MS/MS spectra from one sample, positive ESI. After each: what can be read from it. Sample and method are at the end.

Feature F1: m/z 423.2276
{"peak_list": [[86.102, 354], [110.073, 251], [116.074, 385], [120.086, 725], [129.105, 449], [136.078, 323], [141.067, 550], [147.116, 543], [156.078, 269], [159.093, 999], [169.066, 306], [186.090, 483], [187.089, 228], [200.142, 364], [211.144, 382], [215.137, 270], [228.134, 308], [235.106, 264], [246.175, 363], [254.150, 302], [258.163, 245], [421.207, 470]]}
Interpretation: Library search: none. No formula scored well. Low-mass fragments fit 141.067 C6H9N2O2+. It comes off at 203 s.

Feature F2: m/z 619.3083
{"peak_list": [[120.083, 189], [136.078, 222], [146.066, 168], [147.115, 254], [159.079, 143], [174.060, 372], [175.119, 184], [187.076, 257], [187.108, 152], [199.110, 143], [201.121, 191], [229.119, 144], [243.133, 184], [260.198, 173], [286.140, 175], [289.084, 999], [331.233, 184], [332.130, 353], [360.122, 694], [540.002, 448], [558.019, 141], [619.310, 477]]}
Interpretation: C26H47N6O9S+; most likely C26H46N6O9S as [M+H]+. No structure assigned. This scan alone may not settle the call. It comes off at 197 s.
Peaks: m/z 619.310 precursor; m/z 331.233 C21H33NS+•; m/z 286.140 C12H20N3O5+; m/z 260.198 C12H26N3O3+; m/z 243.133 C9H17N5O3+•; m/z 229.119 C10H17N2O4+; m/z 187.108 C8H15N2O3+; m/z 187.076 C12H11O2+; m/z 174.060 C7H12NO2S+

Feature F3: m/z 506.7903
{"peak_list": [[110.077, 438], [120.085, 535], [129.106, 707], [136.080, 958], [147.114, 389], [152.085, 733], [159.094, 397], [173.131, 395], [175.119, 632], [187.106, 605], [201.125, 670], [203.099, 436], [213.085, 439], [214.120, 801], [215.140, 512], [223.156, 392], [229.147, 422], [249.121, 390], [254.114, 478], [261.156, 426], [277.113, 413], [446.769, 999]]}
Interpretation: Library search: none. No formula scored well. Low-mass fragments fit 147.114 C6H15N2O2+. It comes off at 202 s.

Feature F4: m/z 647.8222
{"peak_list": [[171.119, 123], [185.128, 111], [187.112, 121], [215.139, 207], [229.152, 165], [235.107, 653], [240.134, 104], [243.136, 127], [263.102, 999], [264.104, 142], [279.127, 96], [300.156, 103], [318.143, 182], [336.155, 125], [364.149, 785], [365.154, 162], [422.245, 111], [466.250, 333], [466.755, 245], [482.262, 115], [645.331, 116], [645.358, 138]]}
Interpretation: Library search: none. No formula scored well. It comes off at 204 s.

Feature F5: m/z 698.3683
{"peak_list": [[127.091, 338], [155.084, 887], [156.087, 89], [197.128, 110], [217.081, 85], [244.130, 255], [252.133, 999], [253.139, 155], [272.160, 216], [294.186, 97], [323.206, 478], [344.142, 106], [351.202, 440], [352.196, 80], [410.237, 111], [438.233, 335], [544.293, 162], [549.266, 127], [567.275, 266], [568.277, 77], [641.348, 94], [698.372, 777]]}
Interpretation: C31H52N7O11+; most likely C31H51N7O11 as [M+H]+. No structure assigned. It comes off at 199 s.
Peaks: m/z 698.372 precursor; m/z 549.266 C22H39N5O11+•; m/z 438.233 C15H32N7O8+; m/z 410.237 C14H32N7O7+; m/z 352.196 C11H26N7O6+; m/z 344.142 C9H22N5O9+; m/z 323.206 C11H27N6O5+; m/z 294.186 C20H24NO+; m/z 272.160 C10H20N6O3+•; m/z 244.130 C10H18N3O4+; m/z 197.128 C8H15N5O+•

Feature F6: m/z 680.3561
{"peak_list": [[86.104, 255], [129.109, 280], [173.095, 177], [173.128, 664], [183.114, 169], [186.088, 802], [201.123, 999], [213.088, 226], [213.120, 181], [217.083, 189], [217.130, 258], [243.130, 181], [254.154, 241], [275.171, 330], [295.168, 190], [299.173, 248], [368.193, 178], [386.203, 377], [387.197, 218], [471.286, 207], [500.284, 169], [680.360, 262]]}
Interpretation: Tentative composition C31H50N7O10+. This ion alone may not settle the call. It comes off at 201 s.
Peaks: m/z 680.360 precursor; m/z 500.284 C21H38N7O7+; m/z 471.286 C27H39N2O5+; m/z 299.173 C13H23N4O4+; m/z 217.130 C8H17N4O3+; m/z 213.120 C5H17N4O5+; m/z 213.088 C9H13N2O4+; m/z 201.123 C9H17N2O3+; m/z 186.088 C7H12N3O3+; m/z 183.114 C9H15N2O2+; m/z 173.095 C10H11N3+•

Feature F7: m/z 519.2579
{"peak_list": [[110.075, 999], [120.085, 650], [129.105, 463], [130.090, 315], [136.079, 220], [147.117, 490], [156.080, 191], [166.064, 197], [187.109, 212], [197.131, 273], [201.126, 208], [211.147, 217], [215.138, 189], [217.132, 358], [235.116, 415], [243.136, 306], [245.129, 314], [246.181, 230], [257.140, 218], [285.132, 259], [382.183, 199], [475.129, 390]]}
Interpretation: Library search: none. No formula scored well. Low-mass fragments fit 147.117 C11H15+. It comes off at 201 s.

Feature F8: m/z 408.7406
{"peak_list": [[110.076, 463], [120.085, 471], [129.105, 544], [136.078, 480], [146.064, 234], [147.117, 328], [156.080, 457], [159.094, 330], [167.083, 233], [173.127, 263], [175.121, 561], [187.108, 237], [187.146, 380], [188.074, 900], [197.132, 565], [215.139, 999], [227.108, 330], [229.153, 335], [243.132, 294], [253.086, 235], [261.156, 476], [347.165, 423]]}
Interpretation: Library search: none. No formula scored well. Low-mass fragments fit 147.117 C11H15+. It comes off at 196 s.

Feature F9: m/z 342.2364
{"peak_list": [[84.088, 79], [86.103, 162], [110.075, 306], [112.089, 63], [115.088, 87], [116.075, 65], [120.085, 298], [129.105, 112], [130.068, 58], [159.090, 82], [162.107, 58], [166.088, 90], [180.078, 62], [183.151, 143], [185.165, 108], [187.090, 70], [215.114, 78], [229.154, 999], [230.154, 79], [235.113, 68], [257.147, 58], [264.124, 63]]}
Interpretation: The ion is C17H32N3O4+. This scan alone may not settle the call. It comes off at 202 s.

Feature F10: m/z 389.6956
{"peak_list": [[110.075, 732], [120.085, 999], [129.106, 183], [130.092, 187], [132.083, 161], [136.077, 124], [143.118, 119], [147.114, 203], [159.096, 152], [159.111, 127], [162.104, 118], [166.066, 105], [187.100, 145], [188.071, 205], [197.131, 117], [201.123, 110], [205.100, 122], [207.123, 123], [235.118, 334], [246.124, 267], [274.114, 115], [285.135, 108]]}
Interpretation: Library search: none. No formula scored well. It comes off at 202 s.

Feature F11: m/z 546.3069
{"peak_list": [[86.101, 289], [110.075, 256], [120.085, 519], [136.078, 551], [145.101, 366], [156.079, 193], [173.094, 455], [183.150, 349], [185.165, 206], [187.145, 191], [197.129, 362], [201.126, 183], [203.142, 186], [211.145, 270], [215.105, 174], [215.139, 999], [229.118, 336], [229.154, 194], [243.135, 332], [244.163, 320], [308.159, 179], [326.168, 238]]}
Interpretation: C24H44N5O9+; most likely C24H43N5O9 as [M+H]+. No structure assigned. This scan alone may not settle the call. It comes off at 204 s.
Peaks: m/z 326.168 C10H24N5O7+; m/z 243.135 C11H19N2O4+; m/z 229.118 C10H17N2O4+; m/z 215.105 C12H13N3O+•; m/z 211.145 C11H19N2O2+; m/z 203.142 C12H17N3+•; m/z 197.129 C10H17N2O2+; m/z 187.145 C9H19N2O2+; m/z 185.165 C10H21N2O+; m/z 183.150 C10H19N2O+; m/z 145.101 C11H13+

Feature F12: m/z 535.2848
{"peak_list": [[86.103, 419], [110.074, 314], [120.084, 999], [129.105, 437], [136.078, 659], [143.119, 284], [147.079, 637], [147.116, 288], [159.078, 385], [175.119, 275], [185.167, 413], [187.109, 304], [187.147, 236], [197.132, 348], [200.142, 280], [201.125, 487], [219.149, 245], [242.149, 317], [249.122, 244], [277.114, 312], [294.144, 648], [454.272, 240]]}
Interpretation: C25H39N6O7+; most likely C25H38N6O7 as [M+H]+. No structure assigned. This scan alone may not settle the call. It comes off at 206 s.
Peaks: m/z 454.272 C24H34N6O3+•; m/z 277.114 C9H17N4O6+; m/z 242.149 C9H18N6O2+•; m/z 187.109 C8H15N2O3+; m/z 175.119 C6H15N4O2+; m/z 159.078 C6H11N2O3+; m/z 147.079 C8H9N3+•; m/z 143.119 C7H15N2O+

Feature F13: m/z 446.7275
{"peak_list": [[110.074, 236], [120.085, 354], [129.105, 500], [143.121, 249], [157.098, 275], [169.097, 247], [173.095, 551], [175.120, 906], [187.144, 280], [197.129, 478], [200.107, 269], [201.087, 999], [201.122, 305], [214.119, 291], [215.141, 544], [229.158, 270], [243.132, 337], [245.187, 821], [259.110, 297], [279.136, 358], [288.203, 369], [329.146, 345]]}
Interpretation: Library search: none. No formula scored well. It comes off at 200 s.

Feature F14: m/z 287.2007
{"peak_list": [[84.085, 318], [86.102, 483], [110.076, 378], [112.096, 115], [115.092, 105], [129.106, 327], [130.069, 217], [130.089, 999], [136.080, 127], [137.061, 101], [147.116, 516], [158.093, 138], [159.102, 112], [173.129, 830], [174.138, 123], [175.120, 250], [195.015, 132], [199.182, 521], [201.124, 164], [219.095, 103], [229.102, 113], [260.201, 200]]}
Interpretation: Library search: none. No formula scored well. Low-mass fragments fit 137.061 C8H9O2+. It comes off at 196 s.

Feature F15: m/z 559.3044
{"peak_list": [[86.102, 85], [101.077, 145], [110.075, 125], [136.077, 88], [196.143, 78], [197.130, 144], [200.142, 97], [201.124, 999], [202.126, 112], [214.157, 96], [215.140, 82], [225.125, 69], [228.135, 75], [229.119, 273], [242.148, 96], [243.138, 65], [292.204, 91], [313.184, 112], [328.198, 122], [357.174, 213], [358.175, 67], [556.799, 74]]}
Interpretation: C24H43N6O9+; most likely C24H42N6O9 as [M+H]+. No structure assigned. This scan alone may not settle the call. It comes off at 198 s.
Ranked candidates for C24H42N6O9 [M+H]+: CC(C)CC(NC(=O)C(N)CC(N)=O)C(=O)NC(CC(=O)O)C(=O)NC(C(=O)NC(C(=O)O)C(C)C)C(C)C (in silico): 0.12; other: 0.88
Peaks: m/z 357.174 C10H25N6O8+; m/z 328.198 C13H30NO8+; m/z 313.184 C9H25N6O6+; m/z 292.204 C16H26N3O2+; m/z 243.138 C16H19O2+; m/z 229.119 C10H17N2O4+; m/z 228.135 C10H18N3O3+; m/z 225.125 C11H17N2O3+; m/z 215.140 C10H19N2O3+; m/z 214.157 C10H20N3O2+; m/z 201.124 C9H17N2O3+; m/z 136.077 C8H10NO+

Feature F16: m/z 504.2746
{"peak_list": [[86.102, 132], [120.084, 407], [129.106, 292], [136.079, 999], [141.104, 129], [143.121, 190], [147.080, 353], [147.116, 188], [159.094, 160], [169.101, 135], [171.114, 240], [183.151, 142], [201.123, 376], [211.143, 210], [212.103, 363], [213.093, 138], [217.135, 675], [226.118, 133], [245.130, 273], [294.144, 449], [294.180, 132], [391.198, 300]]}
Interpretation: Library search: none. No formula scored well. Low-mass fragments fit 171.114 C8H15N2O2+, 169.101 C13H13+. It comes off at 206 s.

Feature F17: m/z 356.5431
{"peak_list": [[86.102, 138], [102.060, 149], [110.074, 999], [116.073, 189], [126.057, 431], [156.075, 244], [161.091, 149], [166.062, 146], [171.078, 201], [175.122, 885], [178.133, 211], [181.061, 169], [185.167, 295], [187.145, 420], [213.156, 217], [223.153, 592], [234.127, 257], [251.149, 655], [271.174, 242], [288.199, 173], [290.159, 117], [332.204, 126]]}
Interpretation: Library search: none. No formula scored well. It comes off at 210 s.

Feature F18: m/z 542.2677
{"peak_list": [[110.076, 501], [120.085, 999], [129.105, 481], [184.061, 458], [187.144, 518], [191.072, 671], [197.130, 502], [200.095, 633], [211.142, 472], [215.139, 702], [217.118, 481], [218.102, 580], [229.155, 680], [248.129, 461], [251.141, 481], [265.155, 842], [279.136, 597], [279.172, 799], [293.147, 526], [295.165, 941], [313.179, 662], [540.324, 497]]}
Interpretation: C25H40N3O10+; most likely C25H39N3O10 as [M+H]+. No structure assigned. This scan alone may not settle the call. It comes off at 201 s.
Ranked candidates for C25H39N3O10 [M+H]+: CC(C)CC(NC(=O)C(NCC(=O)C(O)C(O)C(O)CO)C(C)O)C(=O)NC(Cc1ccccc1)C(=O)O (in silico): 0.15; other: 0.85
Peaks: m/z 313.179 C18H23N3O2+•; m/z 295.165 C15H23N2O4+; m/z 279.172 C15H23N2O3+; m/z 279.136 C14H19N2O4+; m/z 265.155 C14H21N2O3+; m/z 248.129 C14H18NO3+; m/z 229.155 C11H21N2O3+; m/z 217.118 C9H17N2O4+; m/z 200.095 C12H12N2O+•; m/z 187.144 C9H19N2O2+; m/z 184.061 C8H10NO4+

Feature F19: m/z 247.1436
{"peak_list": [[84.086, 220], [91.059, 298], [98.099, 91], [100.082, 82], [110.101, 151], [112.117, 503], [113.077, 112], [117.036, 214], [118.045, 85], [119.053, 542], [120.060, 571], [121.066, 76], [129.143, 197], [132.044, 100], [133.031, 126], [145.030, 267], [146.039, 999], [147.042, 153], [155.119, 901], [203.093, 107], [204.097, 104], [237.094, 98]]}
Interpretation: Tentative composition C14H19N2O2+. This scan alone may not settle the call. Much of the strong signal is not assigned to this ion. It comes off at 198 s.

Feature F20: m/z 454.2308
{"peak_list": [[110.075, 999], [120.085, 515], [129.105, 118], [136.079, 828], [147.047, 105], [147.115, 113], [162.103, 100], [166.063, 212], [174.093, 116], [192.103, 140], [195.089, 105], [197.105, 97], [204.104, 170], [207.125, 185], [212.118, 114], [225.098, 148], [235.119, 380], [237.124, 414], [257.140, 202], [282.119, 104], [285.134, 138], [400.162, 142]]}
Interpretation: Tentative composition C25H32N3O5+. Much of the strong signal is not assigned to this ion. It comes off at 209 s.

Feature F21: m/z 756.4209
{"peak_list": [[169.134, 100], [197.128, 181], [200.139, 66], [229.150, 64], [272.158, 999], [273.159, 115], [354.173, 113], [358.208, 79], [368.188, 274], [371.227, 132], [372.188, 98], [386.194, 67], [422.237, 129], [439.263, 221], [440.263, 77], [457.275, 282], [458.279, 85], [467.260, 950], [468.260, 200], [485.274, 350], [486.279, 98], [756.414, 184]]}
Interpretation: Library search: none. No formula scored well. Low-mass fragments fit 169.134 C9H17N2O+. It comes off at 201 s.

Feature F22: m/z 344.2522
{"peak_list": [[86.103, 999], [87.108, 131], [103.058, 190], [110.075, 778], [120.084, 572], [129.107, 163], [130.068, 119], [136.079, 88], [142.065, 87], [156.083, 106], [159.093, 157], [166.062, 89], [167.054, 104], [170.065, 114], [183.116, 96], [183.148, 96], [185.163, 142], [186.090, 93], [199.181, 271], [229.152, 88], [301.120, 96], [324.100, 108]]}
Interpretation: Tentative composition C17H34N3O4+. This scan alone may not settle the call. Much of the strong signal is not assigned to this ion. It comes off at 209 s.

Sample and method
Sample origin: Mus musculus
Instrument: maXis 4G
Preparation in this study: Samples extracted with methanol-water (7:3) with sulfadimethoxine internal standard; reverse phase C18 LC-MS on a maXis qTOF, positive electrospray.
Extract: methanol-water (7:3)
Treatment: PLT bile acid gavage
Material: ileum
Study: Bile acids gavage experiment
Tags: bile acids, mice
Accession: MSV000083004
